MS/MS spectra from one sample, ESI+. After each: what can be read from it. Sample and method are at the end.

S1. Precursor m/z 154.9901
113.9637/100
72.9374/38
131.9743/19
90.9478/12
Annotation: Reads as inorganic or metal-containing ion. Retention time: 15.0 min.

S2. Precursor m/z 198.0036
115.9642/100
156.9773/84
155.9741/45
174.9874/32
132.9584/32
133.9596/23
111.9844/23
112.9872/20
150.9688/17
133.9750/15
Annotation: Reads as inorganic or metal-containing ion. Retention time: 15.0 min.

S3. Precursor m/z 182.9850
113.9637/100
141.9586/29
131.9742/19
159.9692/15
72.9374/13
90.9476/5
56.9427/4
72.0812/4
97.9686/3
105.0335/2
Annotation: Reads as inorganic or metal-containing ion. Retention time: 15.0 min.

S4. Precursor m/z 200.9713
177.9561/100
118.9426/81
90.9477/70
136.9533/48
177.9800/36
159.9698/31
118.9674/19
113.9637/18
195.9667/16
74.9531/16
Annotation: Reads as inorganic or metal-containing ion. Retention time: 15.0 min.

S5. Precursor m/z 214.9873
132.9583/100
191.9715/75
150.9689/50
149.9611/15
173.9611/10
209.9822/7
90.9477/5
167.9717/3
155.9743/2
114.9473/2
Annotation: Reads as inorganic or metal-containing ion. Retention time: 15.0 min.

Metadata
Source: Gordonibacter urolithinfaciens
Mass spectrometer: Q Exactive
Study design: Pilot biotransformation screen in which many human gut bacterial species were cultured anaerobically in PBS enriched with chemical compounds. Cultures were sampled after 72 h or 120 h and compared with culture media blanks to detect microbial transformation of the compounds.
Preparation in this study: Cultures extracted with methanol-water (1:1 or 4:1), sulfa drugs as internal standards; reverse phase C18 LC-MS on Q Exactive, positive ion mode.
This injection: time: 72 h; setting: anaerobic; material: bacterial culture; medium: PBS 1x enriched with chemical compounds; method: reverse phase C18, positive mode, Q Exactive; extract: methanol-water 1:1
Study: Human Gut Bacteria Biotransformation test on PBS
